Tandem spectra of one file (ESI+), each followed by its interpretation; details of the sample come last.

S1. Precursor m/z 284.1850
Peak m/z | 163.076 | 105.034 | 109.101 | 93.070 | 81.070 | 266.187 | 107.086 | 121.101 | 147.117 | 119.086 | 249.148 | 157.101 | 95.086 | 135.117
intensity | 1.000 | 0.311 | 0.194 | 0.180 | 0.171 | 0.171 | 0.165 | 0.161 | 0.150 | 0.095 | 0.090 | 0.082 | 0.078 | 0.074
Likely formula C15H22O4 ([M+NH4]+, ion C15H26NO4+). Estimated probability 0.90. Retention 456 s.
Peak assignments: m/z 249.148 C15H21O3+ (H2O + NH3 lost); m/z 157.101 C12H13+; m/z 147.117 C11H15+; m/z 135.117 C10H15+; m/z 121.101 C9H13+; m/z 119.086 C9H11+; m/z 109.101 C8H13+; m/z 107.086 C8H11+; m/z 105.034 C7H5O+; m/z 95.086 C7H11+; m/z 93.070 C7H9+; m/z 81.070 C6H9+

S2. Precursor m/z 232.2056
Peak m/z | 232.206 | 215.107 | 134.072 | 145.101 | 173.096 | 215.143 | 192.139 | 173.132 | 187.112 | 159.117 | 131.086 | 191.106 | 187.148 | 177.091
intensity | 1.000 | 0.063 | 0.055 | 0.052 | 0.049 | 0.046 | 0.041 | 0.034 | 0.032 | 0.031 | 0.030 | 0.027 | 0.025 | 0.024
Precursor loses C2H7N to 187.148, C3H9N to 173.132. By mass alone: 173.132 C13H17+, 159.117 C12H15+, 145.101 C11H13+, 131.086 C10H11+. No confident formula. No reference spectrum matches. Retention 456 s.

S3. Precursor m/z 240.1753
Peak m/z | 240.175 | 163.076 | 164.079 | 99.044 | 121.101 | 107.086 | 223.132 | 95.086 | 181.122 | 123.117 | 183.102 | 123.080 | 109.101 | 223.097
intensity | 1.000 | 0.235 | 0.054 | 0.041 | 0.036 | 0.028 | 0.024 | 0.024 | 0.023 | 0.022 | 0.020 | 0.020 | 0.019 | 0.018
By mass alone: 121.101 C9H13+, 109.101 C8H13+, 107.086 C8H11+, 95.086 C7H11+. No confident formula. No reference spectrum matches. Retention 458 s.

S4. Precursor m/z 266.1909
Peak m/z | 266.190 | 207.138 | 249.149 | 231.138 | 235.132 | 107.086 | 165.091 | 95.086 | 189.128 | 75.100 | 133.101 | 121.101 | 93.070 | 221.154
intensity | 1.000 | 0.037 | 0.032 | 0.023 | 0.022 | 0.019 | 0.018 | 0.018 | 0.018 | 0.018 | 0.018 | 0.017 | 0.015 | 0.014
By mass alone: 133.101 C10H13+, 121.101 C9H13+, 107.086 C8H11+, 95.086 C7H11+, 93.070 C7H9+. No confident formula. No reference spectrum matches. Retention 459 s.

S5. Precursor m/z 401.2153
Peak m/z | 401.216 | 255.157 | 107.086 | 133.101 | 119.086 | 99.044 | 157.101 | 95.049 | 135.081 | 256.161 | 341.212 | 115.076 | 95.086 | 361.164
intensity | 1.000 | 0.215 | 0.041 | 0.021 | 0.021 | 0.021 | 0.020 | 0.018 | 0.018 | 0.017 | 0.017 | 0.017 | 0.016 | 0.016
Precursor loses C6H10O4 to 255.157. By mass alone: 157.101 C12H13+, 133.101 C10H13+, 119.086 C9H11+, 115.076 C6H11O2+, 107.086 C8H11+, 95.086 C7H11+. No confident formula. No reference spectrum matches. Retention 459 s.

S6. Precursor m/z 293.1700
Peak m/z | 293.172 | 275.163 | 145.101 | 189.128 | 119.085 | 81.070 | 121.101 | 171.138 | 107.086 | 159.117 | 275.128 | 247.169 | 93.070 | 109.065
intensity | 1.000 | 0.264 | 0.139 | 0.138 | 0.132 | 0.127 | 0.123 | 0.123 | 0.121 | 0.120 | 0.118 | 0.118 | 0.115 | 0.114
Ion formula probably C15H26NaO4+. The call may need more than this one scan. Estimated probability 0.62. Retention 460 s.
Peak assignments: m/z 293.172 precursor; m/z 275.163 C15H24NaO3+ (H2O lost); m/z 189.128 C13H17O+; m/z 171.138 C10H19O2+; m/z 159.117 C12H15+; m/z 145.101 C11H13+; m/z 121.101 C9H13+; m/z 119.085 C9H11+; m/z 109.065 C7H9O+; m/z 107.086 C8H11+; m/z 93.070 C7H9+; m/z 81.070 C6H9+

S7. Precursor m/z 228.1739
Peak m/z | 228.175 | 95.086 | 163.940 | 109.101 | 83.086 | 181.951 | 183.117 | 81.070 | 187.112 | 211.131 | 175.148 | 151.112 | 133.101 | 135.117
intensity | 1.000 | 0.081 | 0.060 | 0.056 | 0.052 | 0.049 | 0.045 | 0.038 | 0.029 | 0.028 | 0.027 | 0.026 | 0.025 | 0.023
Likely formula C16H21N ([M+H]+, ion C16H22N+). Estimated probability 0.85. Retention 460 s.
Peak assignments: m/z 228.175 precursor; m/z 183.117 C14H15+ (C2H7N lost); m/z 175.148 C13H19+ (C3H3N lost); m/z 135.117 C10H15+ (C6H7N lost); m/z 133.101 C10H13+ (C6H9N lost); m/z 109.101 C8H13+; m/z 95.086 C7H11+; m/z 83.086 C6H11+; m/z 81.070 C6H9+

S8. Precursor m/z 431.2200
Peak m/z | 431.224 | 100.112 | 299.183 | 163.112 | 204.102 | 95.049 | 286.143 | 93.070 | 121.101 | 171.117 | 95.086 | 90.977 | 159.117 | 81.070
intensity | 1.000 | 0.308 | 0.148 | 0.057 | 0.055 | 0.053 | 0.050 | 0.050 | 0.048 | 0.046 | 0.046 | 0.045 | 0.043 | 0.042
By mass alone: 171.117 C13H15+, 159.117 C12H15+, 121.101 C9H13+, 100.112 C6H14N+, 95.086 C7H11+, 93.070 C7H9+, 81.070 C6H9+. No confident formula. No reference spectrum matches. Retention 462 s.

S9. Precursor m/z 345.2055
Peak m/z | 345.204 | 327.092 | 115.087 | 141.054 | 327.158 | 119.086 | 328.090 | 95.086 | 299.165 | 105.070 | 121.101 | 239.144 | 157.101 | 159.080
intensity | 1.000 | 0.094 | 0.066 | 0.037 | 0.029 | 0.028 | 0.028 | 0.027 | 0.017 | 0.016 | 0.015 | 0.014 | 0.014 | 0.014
Composition C21H29O4+; not identified further. Estimated probability 0.93. Retention 463 s.
Peak assignments: m/z 345.204 precursor; m/z 299.165 C19H23O3+ (C2H6O lost); m/z 239.144 C17H19O+; m/z 159.080 C11H11O+; m/z 157.101 C12H13+; m/z 141.054 C7H9O3+; m/z 121.101 C9H13+; m/z 119.086 C9H11+; m/z 105.070 C8H9+; m/z 95.086 C7H11+

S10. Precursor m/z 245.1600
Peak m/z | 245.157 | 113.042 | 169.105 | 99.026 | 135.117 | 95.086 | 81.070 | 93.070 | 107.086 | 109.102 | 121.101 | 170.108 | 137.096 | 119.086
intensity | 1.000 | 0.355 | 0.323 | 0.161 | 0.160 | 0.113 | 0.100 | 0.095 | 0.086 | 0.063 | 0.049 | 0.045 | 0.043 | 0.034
No confident formula. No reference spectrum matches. Retention 464 s.

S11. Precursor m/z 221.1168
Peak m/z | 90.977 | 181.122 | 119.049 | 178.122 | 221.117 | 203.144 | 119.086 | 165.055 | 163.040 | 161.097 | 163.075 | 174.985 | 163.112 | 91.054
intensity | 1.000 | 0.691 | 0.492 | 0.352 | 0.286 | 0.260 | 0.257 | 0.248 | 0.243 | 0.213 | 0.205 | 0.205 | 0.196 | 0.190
Composition C13H17O3+; not identified further. A better scan would help confirm this. Estimated probability 0.92. Retention 464 s.
Peak assignments: m/z 221.117 precursor; m/z 165.055 C9H9O3+ (C4H8 lost); m/z 163.112 C11H15O+ (C2H2O2 lost); m/z 163.075 C10H11O2+ (C3H6O lost); m/z 163.040 C9H7O3+ (C4H10 lost); m/z 161.097 C11H13O+ (C2H4O2 lost); m/z 119.086 C9H11+; m/z 119.049 C8H7O+; m/z 91.054 C7H7+

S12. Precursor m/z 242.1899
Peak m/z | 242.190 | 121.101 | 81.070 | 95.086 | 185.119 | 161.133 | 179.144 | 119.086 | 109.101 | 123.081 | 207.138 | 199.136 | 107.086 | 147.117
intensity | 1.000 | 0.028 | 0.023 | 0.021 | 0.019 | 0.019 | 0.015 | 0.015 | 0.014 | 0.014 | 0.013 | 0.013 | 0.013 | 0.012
Likely formula C17H23N ([M+H]+, ion C17H24N+). Estimated probability 0.84. Retention 467 s.
Peak assignments: m/z 242.190 precursor; m/z 199.136 C14H17N+•; m/z 185.119 C13H15N+•; m/z 161.133 C12H17+ (C5H7N lost); m/z 147.117 C11H15+ (C6H9N lost); m/z 121.101 C9H13+; m/z 119.086 C9H11+; m/z 109.101 C8H13+; m/z 107.086 C8H11+; m/z 95.086 C7H11+; m/z 81.070 C6H9+

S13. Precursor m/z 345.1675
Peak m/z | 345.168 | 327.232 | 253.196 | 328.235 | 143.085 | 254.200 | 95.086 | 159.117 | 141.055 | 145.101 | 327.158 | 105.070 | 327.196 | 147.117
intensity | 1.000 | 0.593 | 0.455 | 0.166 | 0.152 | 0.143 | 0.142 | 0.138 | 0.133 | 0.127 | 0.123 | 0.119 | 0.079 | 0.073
Ion formula probably C20H25O5+. A better scan would help confirm this. Estimated probability 0.75. Retention 467 s.
Peak assignments: m/z 345.168 precursor; m/z 327.158 C20H23O4+ (H2O lost); m/z 159.117 C12H15+; m/z 147.117 C11H15+; m/z 145.101 C11H13+; m/z 143.085 C11H11+; m/z 141.055 C7H9O3+; m/z 105.070 C8H9+; m/z 95.086 C7H11+

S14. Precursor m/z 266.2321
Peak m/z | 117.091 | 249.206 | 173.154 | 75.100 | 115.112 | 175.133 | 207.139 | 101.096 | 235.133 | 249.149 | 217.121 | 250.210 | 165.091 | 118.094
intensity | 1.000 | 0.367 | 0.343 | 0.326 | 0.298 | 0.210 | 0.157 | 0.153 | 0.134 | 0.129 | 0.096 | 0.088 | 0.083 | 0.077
Tentatively Tri(propylene glycol) butyl ether, CCCCOCC(C)OCC(C)OCC(C)O or a related isomer (C13H28O4, [M+NH4]+). Class: Organooxygen compounds. Estimated probability 0.52. Retention 468 s.
Peak assignments: m/z 249.206 C13H29O4+ (NH3 lost); m/z 173.154 C10H21O2+ (C3H11NO2 lost); m/z 117.091 C6H13O2+; m/z 115.112 C7H15O+; m/z 101.096 C6H13O+

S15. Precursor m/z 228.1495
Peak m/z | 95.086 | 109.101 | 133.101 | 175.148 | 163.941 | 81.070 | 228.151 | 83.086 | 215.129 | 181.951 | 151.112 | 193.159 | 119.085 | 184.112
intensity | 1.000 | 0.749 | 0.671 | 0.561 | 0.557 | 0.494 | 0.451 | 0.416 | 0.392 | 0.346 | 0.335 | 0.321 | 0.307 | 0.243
Ion formula probably C14H18N3+. Estimated probability 0.76. Retention 475 s.
Peak assignments: m/z 228.151 precursor; m/z 184.112 C13H14N+ (CH4N2 lost); m/z 133.101 C10H13+ (C4H5N3 lost); m/z 119.085 C9H11+; m/z 109.101 C8H13+; m/z 95.086 C7H11+; m/z 83.086 C6H11+; m/z 81.070 C6H9+

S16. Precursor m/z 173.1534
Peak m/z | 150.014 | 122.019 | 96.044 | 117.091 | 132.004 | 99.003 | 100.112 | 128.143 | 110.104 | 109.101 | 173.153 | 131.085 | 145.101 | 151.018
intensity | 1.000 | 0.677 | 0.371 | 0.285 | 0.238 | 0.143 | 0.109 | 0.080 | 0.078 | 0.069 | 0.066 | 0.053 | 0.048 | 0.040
Likely formula C10H20O2 ([M+H]+, ion C10H21O2+). Much of the strong signal is not assigned to this ion. Retention 476 s.

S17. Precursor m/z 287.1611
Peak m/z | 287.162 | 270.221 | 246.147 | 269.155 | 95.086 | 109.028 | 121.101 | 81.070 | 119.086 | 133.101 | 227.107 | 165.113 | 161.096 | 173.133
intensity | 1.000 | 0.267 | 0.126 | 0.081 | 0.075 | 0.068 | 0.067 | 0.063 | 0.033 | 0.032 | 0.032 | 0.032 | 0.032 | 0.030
By mass alone: 173.133 C13H17+, 133.101 C10H13+, 121.101 C9H13+, 119.086 C9H11+, 95.086 C7H11+, 81.070 C6H9+. No confident formula. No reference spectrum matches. Retention 480 s.

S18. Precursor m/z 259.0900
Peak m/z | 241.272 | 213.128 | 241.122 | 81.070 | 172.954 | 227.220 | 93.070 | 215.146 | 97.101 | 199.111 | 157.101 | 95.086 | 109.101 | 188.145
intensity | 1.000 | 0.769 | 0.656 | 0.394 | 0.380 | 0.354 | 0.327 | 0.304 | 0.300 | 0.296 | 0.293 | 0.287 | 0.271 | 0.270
By mass alone: 157.101 C12H13+, 95.086 C7H11+, 93.070 C7H9+, 81.070 C6H9+. No confident formula. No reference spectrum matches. Retention 480 s.

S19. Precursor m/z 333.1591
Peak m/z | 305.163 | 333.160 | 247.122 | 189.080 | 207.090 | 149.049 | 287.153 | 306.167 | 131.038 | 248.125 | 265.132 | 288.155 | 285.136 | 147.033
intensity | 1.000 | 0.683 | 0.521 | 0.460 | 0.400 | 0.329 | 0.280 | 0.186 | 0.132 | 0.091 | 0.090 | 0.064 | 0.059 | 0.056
Likely formula C21H20N2O2 ([M+H]+, ion C21H21N2O2+). Estimated probability 0.75. Retention 480 s.
Peak assignments: m/z 333.160 precursor; m/z 305.163 C20H21N2O+ (CO lost); m/z 287.153 C20H19N2+ (CH2O2 lost); m/z 265.132 C17H17N2O+ (C4H4O lost); m/z 247.122 C17H15N2+ (C4H6O2 lost); m/z 207.090 C14H11N2+; m/z 189.080 C11H11NO2+•

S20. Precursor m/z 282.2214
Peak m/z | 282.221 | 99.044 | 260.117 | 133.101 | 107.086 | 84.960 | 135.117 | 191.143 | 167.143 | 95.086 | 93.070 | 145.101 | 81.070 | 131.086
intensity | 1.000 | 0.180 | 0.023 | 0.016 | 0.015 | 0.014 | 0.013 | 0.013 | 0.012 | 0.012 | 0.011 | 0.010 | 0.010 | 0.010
By mass alone: 145.101 C11H13+, 135.117 C10H15+, 133.101 C10H13+, 131.086 C10H11+, 107.086 C8H11+, 95.086 C7H11+, 93.070 C7H9+, 81.070 C6H9+. No confident formula. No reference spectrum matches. Retention 483 s.

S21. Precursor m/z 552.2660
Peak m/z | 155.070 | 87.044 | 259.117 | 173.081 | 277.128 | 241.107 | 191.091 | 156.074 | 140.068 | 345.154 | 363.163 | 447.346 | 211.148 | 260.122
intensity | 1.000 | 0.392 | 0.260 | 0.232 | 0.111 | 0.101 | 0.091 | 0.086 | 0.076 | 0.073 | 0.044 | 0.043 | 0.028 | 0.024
Likely CC(O)CC(=O)OC(C)CC(=O)OC(C)CC(=O)OC(C)CC(=O)OC(C)CC(=O)OC(C)CC(=O)O (C24H38O13, [M+NH4]+). Class: Carboxylic acids and derivatives. Estimated probability 0.75. Retention 487 s.
Candidates for C24H38O13 [M+NH4]+, with the chance of each: 75% CC(O)CC(=O)OC(C)CC(=O)OC(C)CC(=O)OC(C)CC(=O)OC(C)CC(=O)OC(C)CC(=O)O; 25% other
Peak assignments: m/z 363.163 C16H27O9+; m/z 345.154 C16H25O8+; m/z 277.128 C12H21O7+; m/z 259.117 C12H19O6+; m/z 241.107 C12H17O5+; m/z 191.091 C8H15O5+; m/z 173.081 C8H13O4+; m/z 155.070 C8H11O3+; m/z 87.044 C4H7O2+

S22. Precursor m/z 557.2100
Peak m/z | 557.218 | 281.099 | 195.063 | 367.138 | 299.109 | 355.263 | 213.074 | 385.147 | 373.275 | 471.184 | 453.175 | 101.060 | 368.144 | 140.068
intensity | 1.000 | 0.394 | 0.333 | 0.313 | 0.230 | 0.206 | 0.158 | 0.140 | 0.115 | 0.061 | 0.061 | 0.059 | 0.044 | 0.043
No confident formula. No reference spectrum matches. Retention 487 s.

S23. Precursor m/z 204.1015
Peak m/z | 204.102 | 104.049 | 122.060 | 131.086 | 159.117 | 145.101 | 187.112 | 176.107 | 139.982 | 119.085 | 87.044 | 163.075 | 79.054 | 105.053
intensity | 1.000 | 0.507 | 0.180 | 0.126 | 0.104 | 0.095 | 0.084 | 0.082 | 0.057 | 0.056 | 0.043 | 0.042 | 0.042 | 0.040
Likely formula C12H13NO2 ([M+H]+, ion C12H14NO2+). Estimated probability 0.84. Retention 487 s.
Candidates for C12H13NO2 [M+H]+, with the chance of each: 7% 2-phenyl-4-propan-2-yl-4H-1,3-oxazol-5-one, CC(C)C1N=C(c2ccccc2)OC1=O; 6% 4-phenyl-2-propan-2-yl-2H-1,3-oxazol-5-one, CC(C)C1N=C(c2ccccc2)C(=O)O1; 4% 4-ethyl-4-methyl-2-phenyl-1,3-oxazol-5-one, CCC1(C)N=C(c2ccccc2)OC1=O; 83% other
Peak assignments: m/z 204.102 precursor; m/z 176.107 C11H14NO+ (CO lost); m/z 163.075 C10H11O2+ (C2H3N lost); m/z 145.101 C11H13+ (CHNO2 lost); m/z 131.086 C10H11+ (C2H3NO2 lost); m/z 122.060 C7H8NO+ (C5H6O lost); m/z 119.085 C9H11+ (C3H3NO2 lost); m/z 104.049 C7H6N+; m/z 87.044 C4H7O2+; m/z 79.054 C6H7+

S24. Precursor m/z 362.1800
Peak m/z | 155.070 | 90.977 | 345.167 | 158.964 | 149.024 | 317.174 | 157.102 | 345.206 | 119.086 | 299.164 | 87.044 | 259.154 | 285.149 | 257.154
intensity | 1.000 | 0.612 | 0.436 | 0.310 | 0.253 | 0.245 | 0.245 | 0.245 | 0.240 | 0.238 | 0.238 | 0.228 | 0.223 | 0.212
Likely formula C16H24O8 ([M+NH4]+, ion C16H28NO8+). A better scan would help confirm this. Estimated probability 0.92. Retention 489 s.
Candidates for C16H24O8 [M+NH4]+, with the chance of each: 47% CC1CC(=O)OC(C)CC(=O)OC(C)CC(=O)OC(C)CC(=O)O1; 53% other
Peak assignments: m/z 259.154 C13H23O5+; m/z 157.102 C12H13+; m/z 155.070 C8H11O3+; m/z 149.024 C8H5O3+; m/z 119.086 C9H11+; m/z 87.044 C4H7O2+

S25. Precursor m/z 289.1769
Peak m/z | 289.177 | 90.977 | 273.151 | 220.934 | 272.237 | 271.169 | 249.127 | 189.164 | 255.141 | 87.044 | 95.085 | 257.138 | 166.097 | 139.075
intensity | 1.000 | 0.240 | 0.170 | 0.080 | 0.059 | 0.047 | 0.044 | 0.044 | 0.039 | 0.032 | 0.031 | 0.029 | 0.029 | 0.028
Composition C16H26NaO3+; not identified further. Another ion of the same compound would help confirm this. Retention 489 s.

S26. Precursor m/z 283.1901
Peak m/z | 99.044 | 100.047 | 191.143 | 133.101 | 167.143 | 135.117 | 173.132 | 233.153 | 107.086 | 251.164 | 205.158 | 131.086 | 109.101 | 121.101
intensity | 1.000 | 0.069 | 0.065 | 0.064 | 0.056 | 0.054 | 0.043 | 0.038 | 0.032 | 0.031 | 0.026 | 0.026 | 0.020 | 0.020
Likely formula C16H26O4 ([M+H]+, ion C16H27O4+). Estimated probability 0.81. Retention 490 s.
Peak assignments: m/z 191.143 C13H19O+ (C3H8O3 lost); m/z 173.132 C13H17+; m/z 167.143 C11H19O+; m/z 135.117 C10H15+; m/z 133.101 C10H13+; m/z 99.044 C5H7O2+

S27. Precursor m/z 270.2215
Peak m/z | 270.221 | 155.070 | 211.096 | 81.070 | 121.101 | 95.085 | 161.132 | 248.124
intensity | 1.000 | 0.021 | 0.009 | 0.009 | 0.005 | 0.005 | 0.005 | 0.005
By mass alone: 161.132 C12H17+, 121.101 C9H13+, 95.085 C7H11+, 81.070 C6H9+. No confident formula. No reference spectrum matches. Retention 491 s.

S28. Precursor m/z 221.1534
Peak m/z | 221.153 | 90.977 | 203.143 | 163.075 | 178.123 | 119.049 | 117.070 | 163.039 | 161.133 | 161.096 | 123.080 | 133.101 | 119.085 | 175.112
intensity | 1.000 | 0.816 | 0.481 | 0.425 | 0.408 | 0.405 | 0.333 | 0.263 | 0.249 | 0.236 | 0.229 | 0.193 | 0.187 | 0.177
Composition C14H21O2+; not identified further. Estimated probability 0.99. Retention 491 s.
Peak assignments: m/z 221.153 precursor; m/z 203.143 C14H19O+ (H2O lost); m/z 175.112 C12H15O+ (C2H6O lost); m/z 163.075 C10H11O2+ (C4H10 lost); m/z 161.133 C12H17+ (C2H4O2 lost); m/z 161.096 C11H13O+ (C3H8O lost); m/z 133.101 C10H13+ (C4H8O2 lost); m/z 123.080 C8H11O+ (C6H10O lost); m/z 119.085 C9H11+; m/z 119.049 C8H7O+; m/z 117.070 C9H9+

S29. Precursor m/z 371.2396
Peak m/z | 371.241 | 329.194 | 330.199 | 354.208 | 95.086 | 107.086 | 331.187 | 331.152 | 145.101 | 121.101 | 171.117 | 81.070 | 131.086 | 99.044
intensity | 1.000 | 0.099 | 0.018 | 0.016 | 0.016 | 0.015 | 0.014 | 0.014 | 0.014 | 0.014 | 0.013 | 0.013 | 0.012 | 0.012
Likely formula C18H36O6 ([M+Na]+, ion C18H36NaO6+). Another ion of the same compound would help confirm this. Estimated probability 0.89. Retention 492 s.
Peak assignments: m/z 371.241 precursor; m/z 329.194 C15H30NaO6+ (C3H6 lost); m/z 171.117 C13H15+; m/z 145.101 C11H13+; m/z 131.086 C10H11+; m/z 121.101 C9H13+; m/z 107.086 C8H11+; m/z 99.044 C5H7O2+; m/z 95.086 C7H11+; m/z 81.070 C6H9+

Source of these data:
Source given for the study: environmental samples
Acquired on: Q Exactive
Preparation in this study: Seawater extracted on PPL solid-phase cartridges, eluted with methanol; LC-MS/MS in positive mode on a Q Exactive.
Run details: material: seawater dissolved organic matter; extract: PPL solid-phase extraction; method: positive mode
Dataset: Marine DOM Hawaii K-Bay Survey
Tags: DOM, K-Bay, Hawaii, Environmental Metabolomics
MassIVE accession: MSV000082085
